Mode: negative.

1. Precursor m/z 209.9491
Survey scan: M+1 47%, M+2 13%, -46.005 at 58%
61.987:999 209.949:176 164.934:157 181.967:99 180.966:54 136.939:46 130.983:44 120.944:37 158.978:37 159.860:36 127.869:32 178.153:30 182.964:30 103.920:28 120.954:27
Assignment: Likely inorganic or metal-containing ion. Estimated probability 0.80. RT 0.7 min. CE 30.

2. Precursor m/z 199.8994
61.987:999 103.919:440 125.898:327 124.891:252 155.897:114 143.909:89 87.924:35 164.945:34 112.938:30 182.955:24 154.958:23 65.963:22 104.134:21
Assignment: Likely inorganic or metal-containing ion. Estimated probability 0.80. The spectrum may be mixed. RT 0.7 min. CE 30.

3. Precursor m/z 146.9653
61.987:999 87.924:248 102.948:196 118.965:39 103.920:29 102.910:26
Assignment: Likely inorganic or metal-containing ion. This scan alone may not settle the call. Estimated probability 0.73. The spectrum may be mixed. RT 0.7 min. CE 30.

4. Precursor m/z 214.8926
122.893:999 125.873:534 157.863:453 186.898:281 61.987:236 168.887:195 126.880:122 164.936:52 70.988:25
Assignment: Likely inorganic or metal-containing ion. Estimated probability 0.80. The spectrum may be mixed. RT 0.7 min. CE 30.

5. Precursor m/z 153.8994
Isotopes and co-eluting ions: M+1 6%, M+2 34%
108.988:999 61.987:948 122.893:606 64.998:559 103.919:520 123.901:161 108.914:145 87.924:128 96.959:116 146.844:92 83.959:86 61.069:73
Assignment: Likely inorganic or metal-containing ion. Estimated probability 0.80. RT 0.7 min. CE 30.

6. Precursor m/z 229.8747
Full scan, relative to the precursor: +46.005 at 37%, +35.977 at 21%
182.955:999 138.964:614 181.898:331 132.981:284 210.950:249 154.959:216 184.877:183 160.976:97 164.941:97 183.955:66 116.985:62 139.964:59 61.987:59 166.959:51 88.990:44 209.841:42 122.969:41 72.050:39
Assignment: Likely inorganic or metal-containing ion. Estimated probability 0.80. RT 0.7 min. CE 30.

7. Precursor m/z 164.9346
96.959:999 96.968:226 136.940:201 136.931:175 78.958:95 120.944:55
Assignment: Likely inorganic or metal-containing ion. Estimated probability 0.80. The spectrum may be mixed. RT 0.7 min. CE 30.

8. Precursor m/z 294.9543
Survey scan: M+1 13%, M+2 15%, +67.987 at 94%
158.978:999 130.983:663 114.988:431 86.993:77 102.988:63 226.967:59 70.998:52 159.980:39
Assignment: Likely inorganic or metal-containing ion. Estimated probability 0.80. RT 0.7 min. CE 30.

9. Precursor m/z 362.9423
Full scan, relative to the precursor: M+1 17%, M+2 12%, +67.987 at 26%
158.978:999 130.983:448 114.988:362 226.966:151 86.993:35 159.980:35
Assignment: Likely inorganic or metal-containing ion. Estimated probability 0.80. RT 0.7 min. CE 30.

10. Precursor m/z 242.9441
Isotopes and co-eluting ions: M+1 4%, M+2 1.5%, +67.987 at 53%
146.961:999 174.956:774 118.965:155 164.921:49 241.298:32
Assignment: Likely inorganic or metal-containing ion. This scan alone may not settle the call. Estimated probability 0.78. RT 0.7 min. CE 30.

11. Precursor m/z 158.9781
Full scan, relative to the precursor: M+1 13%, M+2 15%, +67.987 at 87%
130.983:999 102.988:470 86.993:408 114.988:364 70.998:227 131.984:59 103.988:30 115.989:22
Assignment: Mass differences fit CO to 130.983, CO2 to 114.988. RT 0.7 min. CE 30.

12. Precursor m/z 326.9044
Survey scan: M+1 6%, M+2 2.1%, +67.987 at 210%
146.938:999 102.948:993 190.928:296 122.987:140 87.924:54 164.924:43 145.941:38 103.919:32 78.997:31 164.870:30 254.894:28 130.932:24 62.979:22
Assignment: Likely inorganic or metal-containing ion. Estimated probability 0.80. RT 0.7 min. CE 30.

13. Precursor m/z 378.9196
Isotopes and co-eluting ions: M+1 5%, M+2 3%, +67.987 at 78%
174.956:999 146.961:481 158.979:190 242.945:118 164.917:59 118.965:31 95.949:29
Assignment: Likely inorganic or metal-containing ion. This scan alone may not settle the call. Estimated probability 0.78. RT 0.7 min. CE 30.

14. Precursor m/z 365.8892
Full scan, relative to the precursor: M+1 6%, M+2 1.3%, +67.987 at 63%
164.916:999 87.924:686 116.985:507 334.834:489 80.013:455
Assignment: Likely inorganic or metal-containing ion. Estimated probability 0.65. RT 0.7 min. CE 30.

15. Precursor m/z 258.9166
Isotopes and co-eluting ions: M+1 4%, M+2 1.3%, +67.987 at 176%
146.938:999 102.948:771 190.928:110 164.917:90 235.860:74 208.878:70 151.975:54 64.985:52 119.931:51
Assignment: Likely inorganic or metal-containing ion. Estimated probability 0.80. RT 0.7 min. CE 30.

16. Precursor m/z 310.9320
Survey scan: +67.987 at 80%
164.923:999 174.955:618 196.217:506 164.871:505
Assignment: Likely inorganic or metal-containing ion. Estimated probability 0.65. RT 0.7 min. CE 30.

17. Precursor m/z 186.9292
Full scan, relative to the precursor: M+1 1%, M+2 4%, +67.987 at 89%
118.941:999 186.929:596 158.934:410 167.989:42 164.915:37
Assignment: Likely inorganic or metal-containing ion. Estimated probability 0.65. RT 0.8 min. CE 30.

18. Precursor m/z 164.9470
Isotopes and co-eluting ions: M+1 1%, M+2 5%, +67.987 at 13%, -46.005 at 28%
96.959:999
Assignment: Likely inorganic or metal-containing ion. This scan alone may not settle the call. Estimated probability 0.78. RT 0.8 min. CE 30.

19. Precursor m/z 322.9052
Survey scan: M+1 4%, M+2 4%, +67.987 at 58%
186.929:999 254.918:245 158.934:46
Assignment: Likely inorganic or metal-containing ion. Estimated probability 0.80. RT 0.8 min. CE 30.

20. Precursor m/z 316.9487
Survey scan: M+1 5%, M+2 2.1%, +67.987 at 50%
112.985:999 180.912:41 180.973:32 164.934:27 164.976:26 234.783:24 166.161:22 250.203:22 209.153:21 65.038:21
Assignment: Likely inorganic or metal-containing ion. Estimated probability 0.80. RT 0.8 min. CE 30.

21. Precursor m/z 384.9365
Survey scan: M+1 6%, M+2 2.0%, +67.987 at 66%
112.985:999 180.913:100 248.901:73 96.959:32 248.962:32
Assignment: Likely salt cluster ion: C6O6F9Na2-. Estimated probability 0.94. RT 0.8 min. CE 30.

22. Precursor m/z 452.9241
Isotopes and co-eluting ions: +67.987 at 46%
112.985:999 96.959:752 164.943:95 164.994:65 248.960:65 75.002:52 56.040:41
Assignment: Likely inorganic or metal-containing ion. Estimated probability 0.65. RT 0.8 min. CE 30.

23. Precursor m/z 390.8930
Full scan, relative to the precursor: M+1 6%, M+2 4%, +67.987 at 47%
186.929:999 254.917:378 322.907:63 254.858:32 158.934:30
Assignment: Likely inorganic or metal-containing ion. Estimated probability 0.80. RT 0.8 min. CE 30.

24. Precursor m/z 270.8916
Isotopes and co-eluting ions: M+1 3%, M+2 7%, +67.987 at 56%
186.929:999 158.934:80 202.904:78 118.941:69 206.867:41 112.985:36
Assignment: Likely inorganic or metal-containing ion. Estimated probability 0.80. RT 0.8 min. CE 30.

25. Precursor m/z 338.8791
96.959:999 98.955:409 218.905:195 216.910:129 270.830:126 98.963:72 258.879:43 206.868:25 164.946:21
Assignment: Likely inorganic or metal-containing ion. Estimated probability 0.65. The spectrum may be mixed. RT 0.8 min. CE 30.

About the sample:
Organism or sample type: Homo sapiens
Acquired on: Thermo Q Exactive Orbitrap
Strain: T24 bladder cancer cell line
Method: negative mode, reversed phase
Material: cultured cells
Time: 24 h
Run details: chromatography: Reversed phase; Acquity UPLC HSS T3 (150 x 2.1mm,1.8um); sample source: T24 cells
Title: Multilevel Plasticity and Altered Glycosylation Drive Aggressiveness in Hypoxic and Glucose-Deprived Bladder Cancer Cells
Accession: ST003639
